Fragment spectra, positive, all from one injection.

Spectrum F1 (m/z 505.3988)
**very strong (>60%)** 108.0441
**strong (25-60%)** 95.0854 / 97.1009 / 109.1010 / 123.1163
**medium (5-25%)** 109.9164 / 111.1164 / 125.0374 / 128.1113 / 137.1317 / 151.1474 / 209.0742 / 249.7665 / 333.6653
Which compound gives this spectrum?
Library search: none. Ranked ion formulas (unconfirmed): C30H53N2O4+ 0.60. If right, neutral C30H52N2O4, [M+H]+. Under C30H53N2O4+: peaks explained: 151.1474 C11H19+, 137.1317 C10H17+, 123.1163 C9H15+, 111.1164 C8H15+, 109.1010 C8H13+, 108.0441 C6H6NO+, 97.1009 C7H13+, 95.0854 C7H11+. Observed at 4064 s.

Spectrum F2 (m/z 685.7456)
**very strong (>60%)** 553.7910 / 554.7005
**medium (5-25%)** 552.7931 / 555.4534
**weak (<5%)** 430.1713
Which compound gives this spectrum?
Reads as inorganic or metal-containing ion. This scan alone may not settle the call. Observed at 4078 s.

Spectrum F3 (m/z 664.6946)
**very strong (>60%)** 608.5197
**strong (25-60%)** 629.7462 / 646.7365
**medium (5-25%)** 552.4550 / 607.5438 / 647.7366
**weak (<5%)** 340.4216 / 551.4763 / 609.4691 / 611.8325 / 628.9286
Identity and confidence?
Tentative composition C44H90NO2+. This scan alone may not settle the call. Much of the strong signal is not assigned to this ion. Observed at 4083 s.

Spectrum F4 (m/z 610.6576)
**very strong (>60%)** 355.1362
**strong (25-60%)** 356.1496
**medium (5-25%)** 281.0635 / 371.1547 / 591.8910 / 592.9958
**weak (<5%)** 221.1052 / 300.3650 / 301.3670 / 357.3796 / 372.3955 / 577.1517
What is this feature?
Reads as siloxane background ion. This scan alone may not settle the call. Observed at 4087 s.

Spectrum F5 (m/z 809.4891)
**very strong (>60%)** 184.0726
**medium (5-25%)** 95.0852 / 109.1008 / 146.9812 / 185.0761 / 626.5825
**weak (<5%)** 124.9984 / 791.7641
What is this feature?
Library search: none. No confident formula. Fragments with one fitting formula: 109.1008 C8H13+, 95.0852 C7H11+. Observed at 4087 s.

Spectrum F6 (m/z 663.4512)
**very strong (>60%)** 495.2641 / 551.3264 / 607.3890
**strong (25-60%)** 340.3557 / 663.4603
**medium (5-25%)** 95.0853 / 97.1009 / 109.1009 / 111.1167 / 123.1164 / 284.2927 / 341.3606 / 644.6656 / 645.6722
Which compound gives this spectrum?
[M+H]+ of C42H63O4P; probably Tris(2,4-di-tert-butylphenyl)phosphate, CC(C)(C)c1ccc(OP(=O)(Oc2ccc(C(C)(C)C)cc2C(C)(C)C)Oc2ccc(C(C)(C)C)cc2C(C)(C)C)c(C(C)(C)C)c1 or a near isomer. Class: Organic phosphoric acids and derivatives. Observed at 4088 s.
Structure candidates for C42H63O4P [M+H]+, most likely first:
  Tris(2,4-di-tert-butylphenyl)phosphate, CC(C)(C)c1ccc(OP(=O)(Oc2ccc(C(C)(C)C)cc2C(C)(C)C)Oc2ccc(C(C)(C)C)cc2C(C)(C)C)c(C(C)(C)C)c1 0.44
  none of these 0.56
Peak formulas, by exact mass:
  607.3890 = C38H56O4P+ (C4H8 lost)
  551.3264 = C34H48O4P+
  495.2641 = C30H40O4P+
  123.1164 = C9H15+
  111.1167 = C8H15+
  109.1009 = C8H13+
  97.1009 = C7H13+
  95.0853 = C7H11+

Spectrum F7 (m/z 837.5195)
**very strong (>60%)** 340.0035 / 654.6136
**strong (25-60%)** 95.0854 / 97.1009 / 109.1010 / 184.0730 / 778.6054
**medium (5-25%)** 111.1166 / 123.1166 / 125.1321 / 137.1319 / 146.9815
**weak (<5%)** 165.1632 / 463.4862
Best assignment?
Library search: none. No confident formula. Fragments with one fitting formula: 137.1319 C10H17+, 125.1321 C9H17+, 123.1166 C9H15+, 111.1166 C8H15+, 109.1010 C8H13+, 97.1009 C7H13+, 95.0854 C7H11+. Observed at 4090 s.

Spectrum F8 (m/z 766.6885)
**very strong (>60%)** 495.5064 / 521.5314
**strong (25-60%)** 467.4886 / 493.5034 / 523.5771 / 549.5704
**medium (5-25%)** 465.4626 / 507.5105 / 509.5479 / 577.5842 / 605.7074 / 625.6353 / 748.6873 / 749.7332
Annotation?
Composition C47H92NO6+; not identified further. This scan alone may not settle the call. Observed at 4104 s.

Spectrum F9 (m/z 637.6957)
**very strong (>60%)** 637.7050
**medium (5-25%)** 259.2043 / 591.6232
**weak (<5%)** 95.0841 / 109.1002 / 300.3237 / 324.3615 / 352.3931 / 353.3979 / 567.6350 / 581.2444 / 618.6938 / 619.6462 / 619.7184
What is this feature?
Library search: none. No confident formula. Fragments with one fitting formula: 109.1002 C8H13+. Observed at 4107 s.

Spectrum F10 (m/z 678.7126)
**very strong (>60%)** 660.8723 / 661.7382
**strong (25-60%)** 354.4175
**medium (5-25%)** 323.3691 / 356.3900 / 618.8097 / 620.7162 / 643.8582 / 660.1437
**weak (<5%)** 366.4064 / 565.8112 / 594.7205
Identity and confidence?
Composition C45H92NO2+; not identified further. This scan alone may not settle the call. Observed at 4114 s.

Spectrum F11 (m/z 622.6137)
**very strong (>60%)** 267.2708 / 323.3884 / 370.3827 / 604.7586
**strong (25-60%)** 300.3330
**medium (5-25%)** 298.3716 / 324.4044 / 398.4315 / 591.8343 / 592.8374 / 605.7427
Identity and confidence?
Tentative composition C40H80NO3+. Observed at 4115 s.

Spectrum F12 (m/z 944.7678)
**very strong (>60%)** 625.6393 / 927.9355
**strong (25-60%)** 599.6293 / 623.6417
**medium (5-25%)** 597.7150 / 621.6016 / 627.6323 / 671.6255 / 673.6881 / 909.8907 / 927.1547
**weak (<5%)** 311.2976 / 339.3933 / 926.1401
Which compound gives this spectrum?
Tentative composition C61H102NO6+. This scan alone may not settle the call. Observed at 4117 s.

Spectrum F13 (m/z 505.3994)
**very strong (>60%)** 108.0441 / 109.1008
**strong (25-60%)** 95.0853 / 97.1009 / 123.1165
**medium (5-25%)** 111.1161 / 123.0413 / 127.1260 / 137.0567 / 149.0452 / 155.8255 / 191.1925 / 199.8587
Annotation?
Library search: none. No confident formula. Fragments with one fitting formula: 123.1165 C9H15+, 111.1161 C8H15+, 109.1008 C8H13+, 97.1009 C7H13+, 95.0853 C7H11+. Observed at 4131 s.

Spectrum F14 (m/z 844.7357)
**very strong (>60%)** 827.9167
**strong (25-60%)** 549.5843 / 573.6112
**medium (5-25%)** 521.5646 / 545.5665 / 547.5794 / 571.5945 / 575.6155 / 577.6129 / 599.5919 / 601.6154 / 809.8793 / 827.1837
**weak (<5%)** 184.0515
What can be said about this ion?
Tentative composition C53H98NO6+. Observed at 4133 s.

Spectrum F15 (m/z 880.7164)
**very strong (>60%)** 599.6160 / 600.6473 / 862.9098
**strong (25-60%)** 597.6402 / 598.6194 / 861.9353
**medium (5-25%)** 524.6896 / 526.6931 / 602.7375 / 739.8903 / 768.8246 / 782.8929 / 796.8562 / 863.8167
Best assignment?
Tentative composition C52H99NO7P+. This scan alone may not settle the call. Observed at 4136 s.

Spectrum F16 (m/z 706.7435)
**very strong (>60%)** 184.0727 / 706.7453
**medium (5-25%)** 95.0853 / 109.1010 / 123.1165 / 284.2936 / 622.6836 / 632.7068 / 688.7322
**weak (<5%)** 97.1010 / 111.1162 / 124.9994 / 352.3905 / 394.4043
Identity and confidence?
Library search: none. No confident formula. Fragments with one fitting formula: 123.1165 C9H15+, 109.1010 C8H13+, 95.0853 C7H11+. Observed at 4152 s.

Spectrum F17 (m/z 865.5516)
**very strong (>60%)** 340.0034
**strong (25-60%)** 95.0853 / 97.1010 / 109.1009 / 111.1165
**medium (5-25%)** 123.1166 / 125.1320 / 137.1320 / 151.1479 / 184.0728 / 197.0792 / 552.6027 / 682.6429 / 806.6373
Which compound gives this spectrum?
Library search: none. No confident formula. Fragments with one fitting formula: 151.1479 C11H19+, 137.1320 C10H17+, 125.1320 C9H17+, 123.1166 C9H15+, 111.1165 C8H15+, 109.1009 C8H13+, 97.1010 C7H13+, 95.0853 C7H11+. Observed at 4155 s.

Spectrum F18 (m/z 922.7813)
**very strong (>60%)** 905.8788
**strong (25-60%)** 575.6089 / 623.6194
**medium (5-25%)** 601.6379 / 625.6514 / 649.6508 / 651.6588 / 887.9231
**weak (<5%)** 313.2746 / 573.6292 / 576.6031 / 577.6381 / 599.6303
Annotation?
Tentative composition C59H104NO6+. Much of the strong signal is not assigned to this ion. Observed at 4160 s.

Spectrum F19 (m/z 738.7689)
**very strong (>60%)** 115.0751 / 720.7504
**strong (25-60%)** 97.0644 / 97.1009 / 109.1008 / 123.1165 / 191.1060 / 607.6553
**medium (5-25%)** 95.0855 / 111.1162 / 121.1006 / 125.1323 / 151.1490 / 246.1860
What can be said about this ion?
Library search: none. No confident formula. Fragments with one fitting formula: 125.1323 C9H17+, 123.1165 C9H15+, 121.1006 C9H13+, 111.1162 C8H15+, 109.1008 C8H13+, 97.1009 C7H13+, 95.0855 C7H11+. Observed at 4160 s.

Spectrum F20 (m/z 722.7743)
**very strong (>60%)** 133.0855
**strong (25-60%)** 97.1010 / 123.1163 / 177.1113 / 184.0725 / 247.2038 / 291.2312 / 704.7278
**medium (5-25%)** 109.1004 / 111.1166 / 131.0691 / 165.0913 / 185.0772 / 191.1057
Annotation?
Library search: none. No confident formula. Fragments with one fitting formula: 123.1163 C9H15+, 111.1166 C8H15+, 109.1004 C8H13+, 97.1010 C7H13+. Observed at 4168 s.

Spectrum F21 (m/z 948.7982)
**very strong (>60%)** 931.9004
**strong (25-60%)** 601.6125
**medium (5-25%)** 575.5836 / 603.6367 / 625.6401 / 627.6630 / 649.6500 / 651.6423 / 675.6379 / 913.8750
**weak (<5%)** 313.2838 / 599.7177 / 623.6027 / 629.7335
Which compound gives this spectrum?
Tentative composition C61H106NO6+. Much of the strong signal is not assigned to this ion. Observed at 4176 s.

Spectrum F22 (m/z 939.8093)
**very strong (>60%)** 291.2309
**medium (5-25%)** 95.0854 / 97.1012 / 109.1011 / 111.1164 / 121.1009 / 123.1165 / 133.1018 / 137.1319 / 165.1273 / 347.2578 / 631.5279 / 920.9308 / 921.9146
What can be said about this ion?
Tentative composition C59H107N2O6+. Another ion of the same compound would help confirm this. Observed at 4185 s.
Peak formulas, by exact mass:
  631.5279 = C40H71O5+
  347.2578 = C22H35O3+
  291.2309 = C19H31O2+
  165.1273 = C11H17O+
  137.1319 = C10H17+
  133.1018 = C10H13+
  123.1165 = C9H15+
  121.1009 = C9H13+
  111.1164 = C8H15+
  109.1011 = C8H13+
  97.1012 = C7H13+
  95.0854 = C7H11+

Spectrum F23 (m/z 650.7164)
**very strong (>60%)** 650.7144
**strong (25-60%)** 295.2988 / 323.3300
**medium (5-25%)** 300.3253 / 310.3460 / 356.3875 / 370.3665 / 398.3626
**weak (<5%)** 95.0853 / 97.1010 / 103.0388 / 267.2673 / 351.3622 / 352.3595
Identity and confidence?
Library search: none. Ranked ion formulas (unconfirmed): C44H92NO+ 0.38. Fragments with one fitting formula: 103.0388 C4H7O3+, 97.1010 C7H13+, 95.0853 C7H11+. Observed at 4190 s.

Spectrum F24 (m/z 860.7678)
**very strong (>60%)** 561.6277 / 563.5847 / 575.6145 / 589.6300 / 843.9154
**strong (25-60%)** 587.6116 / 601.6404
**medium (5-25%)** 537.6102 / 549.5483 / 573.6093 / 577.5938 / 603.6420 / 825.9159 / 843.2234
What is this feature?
Tentative composition C54H102NO6+. Observed at 4198 s.

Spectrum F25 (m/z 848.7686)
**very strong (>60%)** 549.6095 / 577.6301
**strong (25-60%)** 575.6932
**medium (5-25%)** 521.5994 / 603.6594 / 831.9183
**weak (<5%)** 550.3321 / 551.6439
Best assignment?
Composition C53H102NO6+; not identified further. This scan alone may not settle the call. Observed at 4202 s.

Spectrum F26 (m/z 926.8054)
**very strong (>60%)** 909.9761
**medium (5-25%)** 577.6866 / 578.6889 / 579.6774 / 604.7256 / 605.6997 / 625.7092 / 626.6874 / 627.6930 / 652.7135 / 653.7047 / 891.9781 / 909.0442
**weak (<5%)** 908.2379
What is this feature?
Tentative composition C59H106NO6+. What was isolated is the M+2 isotope of that ion. Observed at 4204 s.

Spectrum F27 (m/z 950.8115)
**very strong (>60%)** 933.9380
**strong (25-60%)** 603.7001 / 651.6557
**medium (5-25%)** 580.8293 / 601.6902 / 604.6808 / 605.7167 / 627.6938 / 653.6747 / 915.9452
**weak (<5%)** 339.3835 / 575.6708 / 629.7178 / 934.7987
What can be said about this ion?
Composition C61H108NO6+; not identified further. This scan alone may not settle the call. Much of the strong signal is not assigned to this ion. Observed at 4205 s.

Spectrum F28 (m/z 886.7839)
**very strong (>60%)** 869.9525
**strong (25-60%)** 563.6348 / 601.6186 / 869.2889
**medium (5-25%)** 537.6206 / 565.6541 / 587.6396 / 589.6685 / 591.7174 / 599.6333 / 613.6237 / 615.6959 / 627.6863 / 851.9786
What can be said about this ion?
Tentative composition C56H104NO6+. Observed at 4212 s.

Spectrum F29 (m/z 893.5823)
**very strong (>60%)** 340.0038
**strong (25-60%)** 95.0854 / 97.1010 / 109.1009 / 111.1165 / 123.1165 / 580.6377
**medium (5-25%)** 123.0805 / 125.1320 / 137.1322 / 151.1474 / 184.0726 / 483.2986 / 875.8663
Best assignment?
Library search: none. No confident formula. Fragments with one fitting formula: 151.1474 C11H19+, 137.1322 C10H17+, 125.1320 C9H17+, 123.1165 C9H15+, 111.1165 C8H15+, 109.1009 C8H13+, 97.1010 C7H13+, 95.0854 C7H11+. Observed at 4215 s.

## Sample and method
Sample origin: Homo sapiens
Instrument: LTQ Orbitrap Velos
Run details: treatment: mock infection (control); time: 12 h; material: primary lung fibroblasts; method: lipidomics LC-MS/MS, HSST3 column, positive mode
Dataset: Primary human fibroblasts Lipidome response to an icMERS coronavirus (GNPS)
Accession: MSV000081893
